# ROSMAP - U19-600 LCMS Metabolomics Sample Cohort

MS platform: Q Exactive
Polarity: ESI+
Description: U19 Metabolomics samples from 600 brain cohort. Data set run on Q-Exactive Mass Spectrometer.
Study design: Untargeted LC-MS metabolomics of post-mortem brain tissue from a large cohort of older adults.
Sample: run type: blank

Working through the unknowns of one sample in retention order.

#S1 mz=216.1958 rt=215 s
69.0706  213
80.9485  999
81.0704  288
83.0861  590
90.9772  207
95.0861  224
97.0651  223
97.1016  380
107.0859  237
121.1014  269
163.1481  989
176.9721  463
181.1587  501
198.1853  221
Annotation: Ion formula C12H26NO2+; adduct and structure open. (p = 1.00).
Structure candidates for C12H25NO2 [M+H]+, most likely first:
  12-hydroxydodecanamide, NC(=O)CCCCCCCCCCCO, p=0.15
  3-hydroxydodecanamide, CCCCCCCCCC(O)CC(N)=O, p=0.07
  other, p=0.78
Peak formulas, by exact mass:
  69.0706 C5H9+
  81.0704 C6H9+
  83.0861 C6H11+
  95.0861 C7H11+
  97.0651 C6H9O+
  97.1016 C7H13+
  107.0859 C8H11+
  121.1014 C9H13+
  163.1481 C12H19+
  181.1587 C12H21O+
  198.1853 C12H24NO+

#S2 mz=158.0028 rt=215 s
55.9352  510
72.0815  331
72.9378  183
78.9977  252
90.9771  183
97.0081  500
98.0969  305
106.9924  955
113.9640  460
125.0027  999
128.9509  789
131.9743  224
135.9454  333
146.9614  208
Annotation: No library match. Formula: undetermined.

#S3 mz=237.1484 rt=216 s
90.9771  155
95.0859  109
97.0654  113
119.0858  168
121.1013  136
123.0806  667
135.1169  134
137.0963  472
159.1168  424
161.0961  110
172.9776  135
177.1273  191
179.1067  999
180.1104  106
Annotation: Ion C14H21O3+, likely [M+H]+ of C14H20O3; structure open. (p = 0.78).
Structure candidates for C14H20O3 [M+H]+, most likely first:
  CC(=O)C=C(C)C12OOC(C=C1C)CC2(C)C, p=0.47
  CC(=O)C=C(C)C12OC1(C)C1OC1CC2(C)C, p=0.12
  4-[5-(4-oxopentan-2-yl)furan-2-yl]pentan-2-one, CC(=O)CC(C)c1ccc(C(C)CC(C)=O)o1, p=0.10
  other, p=0.31
Peak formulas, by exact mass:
  95.0859 C7H11+
  97.0654 C6H9O+
  119.0858 C9H11+
  121.1013 C9H13+
  123.0806 C8H11O+
  135.1169 C10H15+
  137.0963 C9H13O+
  159.1168 C12H15+
  161.0961 C11H13O+
  177.1273 C12H17O+
  179.1067 C11H15O2+

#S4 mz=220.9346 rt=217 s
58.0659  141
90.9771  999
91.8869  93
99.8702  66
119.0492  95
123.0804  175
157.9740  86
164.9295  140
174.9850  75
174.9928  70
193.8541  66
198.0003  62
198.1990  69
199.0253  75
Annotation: Likely inorganic or metal-containing ion. A better scan would help confirm this. (p = 0.78)

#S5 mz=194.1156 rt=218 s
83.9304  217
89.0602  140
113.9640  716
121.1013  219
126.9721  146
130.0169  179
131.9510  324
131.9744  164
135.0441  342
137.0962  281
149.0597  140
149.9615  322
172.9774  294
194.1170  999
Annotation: Likely inorganic or metal-containing ion. A better scan would help confirm this. (p = 0.78)

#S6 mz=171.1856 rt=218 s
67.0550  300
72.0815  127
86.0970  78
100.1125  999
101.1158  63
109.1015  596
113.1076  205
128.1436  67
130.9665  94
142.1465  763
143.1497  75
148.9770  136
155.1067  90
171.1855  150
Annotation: Ion C10H23N2+, likely [M+H]+ of C10H22N2; structure open. (p = 0.86).
Structure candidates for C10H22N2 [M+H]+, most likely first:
  N,N,N',N'-tetraethylethene-1,2-diamine, CCN(C=CN(CC)CC)CC, p=0.17
  other, p=0.83
Peak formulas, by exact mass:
  67.0550 C5H7+
  72.0815 C4H10N+
  86.0970 C5H12N+
  100.1125 C6H14N+
  113.1076 C6H13N2+
  128.1436 C8H18N+
  171.1855 precursor

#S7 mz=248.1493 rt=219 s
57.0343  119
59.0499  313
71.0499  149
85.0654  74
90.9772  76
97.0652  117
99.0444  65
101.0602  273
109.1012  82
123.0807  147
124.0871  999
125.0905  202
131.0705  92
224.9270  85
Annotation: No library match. Formula: undetermined. Small ions: 131.0705 C6H11O3+, 124.0871 C6H10N3+, 109.1012 C8H13+, 101.0602 C5H9O2+, 99.0444 C5H7O2+, 97.0652 C6H9O+, 85.0654 C5H9O+.

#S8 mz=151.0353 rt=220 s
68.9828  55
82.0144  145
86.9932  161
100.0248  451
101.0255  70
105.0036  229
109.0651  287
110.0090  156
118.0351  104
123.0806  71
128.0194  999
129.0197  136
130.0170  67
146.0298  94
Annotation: Probably not a sample metabolite as such: magnesium adduct ion, MgC5H7N2O2+. (p = 0.79)

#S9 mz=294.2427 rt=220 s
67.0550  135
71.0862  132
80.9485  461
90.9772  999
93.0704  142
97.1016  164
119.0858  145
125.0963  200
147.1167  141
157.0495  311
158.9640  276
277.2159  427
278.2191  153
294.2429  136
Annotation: Ion formula probably C18H32NO2+.

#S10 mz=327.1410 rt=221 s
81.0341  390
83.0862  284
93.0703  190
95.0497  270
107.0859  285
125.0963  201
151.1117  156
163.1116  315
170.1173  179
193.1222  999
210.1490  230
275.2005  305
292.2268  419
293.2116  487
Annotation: Ion formula probably C14H24NaO7+. This spectrum alone may not be enough to confirm it. (p = 0.71).
Peak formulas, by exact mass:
  81.0341 C5H5O+
  83.0862 C6H11+
  93.0703 C7H9+
  95.0497 C6H7O+
  107.0859 C8H11+
  125.0963 C8H13O+
  151.1117 C10H15O+
  163.1116 C11H15O+
  193.1222 C12H17O2+

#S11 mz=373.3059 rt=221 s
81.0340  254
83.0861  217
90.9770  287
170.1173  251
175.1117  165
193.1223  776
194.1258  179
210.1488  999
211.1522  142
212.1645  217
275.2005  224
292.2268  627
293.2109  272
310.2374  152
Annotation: Ion formula probably C20H41N2O4+. This ion alone may not settle the call.

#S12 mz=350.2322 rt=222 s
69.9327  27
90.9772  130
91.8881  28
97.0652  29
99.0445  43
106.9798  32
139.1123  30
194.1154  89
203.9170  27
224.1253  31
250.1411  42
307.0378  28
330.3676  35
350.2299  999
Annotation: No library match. Formula: undetermined. Small ions: 139.1123 C9H15O+, 99.0445 C5H7O2+, 97.0652 C6H9O+.

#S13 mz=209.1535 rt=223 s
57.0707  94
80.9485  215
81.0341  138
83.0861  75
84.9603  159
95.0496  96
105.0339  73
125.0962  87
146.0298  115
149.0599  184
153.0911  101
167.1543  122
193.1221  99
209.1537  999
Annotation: Ion formula C13H21O2+; adduct and structure open. A better scan would help confirm this. (p = 0.97).
Structure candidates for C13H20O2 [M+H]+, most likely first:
  CC(=O)C=CC12OC1(C)CCCC2(C)C, p=0.42
  Nectriatone C, CC(=O)C=CC1(C)C(C)CCC(=O)C1C, p=0.03
  other, p=0.55
Peak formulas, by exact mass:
  57.0707 C4H9+
  81.0341 C5H5O+
  83.0861 C6H11+
  95.0496 C6H7O+
  105.0339 C7H5O+
  125.0962 C8H13O+
  153.0911 C9H13O2+
  193.1221 C12H17O2+
  209.1537 precursor

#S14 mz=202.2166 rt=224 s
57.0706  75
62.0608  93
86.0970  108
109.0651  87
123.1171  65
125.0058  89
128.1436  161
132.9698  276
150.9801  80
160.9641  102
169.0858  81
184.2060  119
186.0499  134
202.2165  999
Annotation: Ion C12H28NO+, likely [M+H]+ of C12H27NO; structure open.

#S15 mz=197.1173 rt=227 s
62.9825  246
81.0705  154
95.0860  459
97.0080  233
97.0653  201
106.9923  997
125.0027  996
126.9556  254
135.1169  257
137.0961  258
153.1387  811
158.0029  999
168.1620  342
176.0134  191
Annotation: Ion formula probably C11H17O3+. This ion alone may not settle the call. Much of the strong signal is not assigned to this ion.

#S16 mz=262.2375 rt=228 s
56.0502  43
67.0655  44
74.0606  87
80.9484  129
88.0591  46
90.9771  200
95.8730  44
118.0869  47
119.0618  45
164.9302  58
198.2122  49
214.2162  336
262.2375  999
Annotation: Ion formula probably C14H32NO3+.

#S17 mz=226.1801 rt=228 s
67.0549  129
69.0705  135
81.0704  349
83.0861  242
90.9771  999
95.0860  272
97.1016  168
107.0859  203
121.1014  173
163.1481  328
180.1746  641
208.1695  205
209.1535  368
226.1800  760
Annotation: Ion formula probably C13H24NO2+. (p = 0.88).
Peak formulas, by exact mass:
  67.0549 C5H7+
  69.0705 C5H9+
  81.0704 C6H9+
  83.0861 C6H11+
  95.0860 C7H11+
  97.1016 C7H13+
  107.0859 C8H11+
  121.1014 C9H13+
  163.1481 C12H19+
  180.1746 C12H22N+
  208.1695 C13H22NO+
  209.1535 C13H21O2+
  226.1800 precursor

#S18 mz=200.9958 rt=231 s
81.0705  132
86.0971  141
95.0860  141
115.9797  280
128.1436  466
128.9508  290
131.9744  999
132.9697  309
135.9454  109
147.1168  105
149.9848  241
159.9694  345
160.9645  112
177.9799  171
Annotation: Likely inorganic or metal-containing ion. (p = 0.80)

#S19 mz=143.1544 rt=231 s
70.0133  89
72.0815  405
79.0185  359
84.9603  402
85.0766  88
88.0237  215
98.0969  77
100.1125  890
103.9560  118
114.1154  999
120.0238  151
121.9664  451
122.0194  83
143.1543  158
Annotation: Ion C8H19N2+, likely [M+H]+ of C8H18N2; structure open. (p = 0.81).
Peak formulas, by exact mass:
  72.0815 C4H10N+
  85.0766 C4H9N2+
  98.0969 C6H12N+
  100.1125 C6H14N+
  143.1543 precursor

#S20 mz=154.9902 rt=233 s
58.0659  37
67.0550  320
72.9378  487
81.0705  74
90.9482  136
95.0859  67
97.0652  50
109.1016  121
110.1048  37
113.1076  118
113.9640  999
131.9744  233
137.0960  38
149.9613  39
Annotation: Probably not a sample metabolite as such: iron adduct ion, FeC4H7N2O+. (p = 0.94)

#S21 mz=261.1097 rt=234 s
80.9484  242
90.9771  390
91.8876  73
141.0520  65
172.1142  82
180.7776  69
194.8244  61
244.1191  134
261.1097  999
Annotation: Ion formula C13H18NaO4+; adduct and structure open. This ion alone may not settle the call.

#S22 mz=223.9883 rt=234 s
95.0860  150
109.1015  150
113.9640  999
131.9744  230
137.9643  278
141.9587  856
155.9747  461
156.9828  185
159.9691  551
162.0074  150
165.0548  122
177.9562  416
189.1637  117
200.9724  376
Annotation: Likely inorganic or metal-containing ion. (p = 0.80)

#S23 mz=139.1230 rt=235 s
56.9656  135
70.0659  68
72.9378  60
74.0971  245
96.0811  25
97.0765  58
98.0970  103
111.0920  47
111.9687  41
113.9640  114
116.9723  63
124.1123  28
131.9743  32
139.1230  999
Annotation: Ion formula probably C8H15N2+. This spectrum alone may not be enough to confirm it. (p = 0.73).
Peak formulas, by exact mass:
  70.0659 C4H8N+
  74.0971 C4H12N+
  96.0811 C6H10N+
  97.0765 C5H9N2+
  98.0970 C6H12N+
  111.0920 C6H11N2+
  139.1230 precursor

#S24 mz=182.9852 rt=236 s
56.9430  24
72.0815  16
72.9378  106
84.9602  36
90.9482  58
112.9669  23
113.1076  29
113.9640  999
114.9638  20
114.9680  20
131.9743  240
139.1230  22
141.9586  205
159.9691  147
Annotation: Likely inorganic or metal-containing ion. (p = 0.80)

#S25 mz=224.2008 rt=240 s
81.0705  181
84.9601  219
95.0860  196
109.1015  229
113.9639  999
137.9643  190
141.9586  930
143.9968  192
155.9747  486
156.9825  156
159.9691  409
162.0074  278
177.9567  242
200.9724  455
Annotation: Ion formula probably C14H26NO+. Much of the strong signal is not assigned to this ion.

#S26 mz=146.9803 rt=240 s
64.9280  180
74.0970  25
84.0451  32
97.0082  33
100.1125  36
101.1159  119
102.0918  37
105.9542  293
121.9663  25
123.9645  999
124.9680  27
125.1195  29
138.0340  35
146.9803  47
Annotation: Likely inorganic or metal-containing ion. (p = 0.80)

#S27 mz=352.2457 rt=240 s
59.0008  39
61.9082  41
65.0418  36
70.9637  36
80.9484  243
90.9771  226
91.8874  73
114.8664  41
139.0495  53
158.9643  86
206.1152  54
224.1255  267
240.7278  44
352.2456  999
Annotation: Ion formula C18H35NNaO4+; adduct and structure open. This ion alone may not settle the call.

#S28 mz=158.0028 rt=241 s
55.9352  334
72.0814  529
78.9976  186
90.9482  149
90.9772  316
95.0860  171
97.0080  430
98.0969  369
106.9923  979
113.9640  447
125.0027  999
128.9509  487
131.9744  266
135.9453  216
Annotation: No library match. Formula: undetermined.

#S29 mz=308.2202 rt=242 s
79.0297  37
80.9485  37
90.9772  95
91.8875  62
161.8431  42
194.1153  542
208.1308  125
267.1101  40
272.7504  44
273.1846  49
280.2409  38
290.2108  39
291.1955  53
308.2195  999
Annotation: Ion formula probably C16H31NNaO3+. A better scan would help confirm this. (p = 0.83).
Structure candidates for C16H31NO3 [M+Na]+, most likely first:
  Gly-C14:0, CCCCCCCCCCCCCC(=O)NCC(=O)O, p=0.13
  other, p=0.87
Peak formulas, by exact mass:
  194.1153 C9H17NNaO2+
  208.1308 C10H19NNaO2+
  290.2108 C16H29NNaO2+
  308.2195 precursor
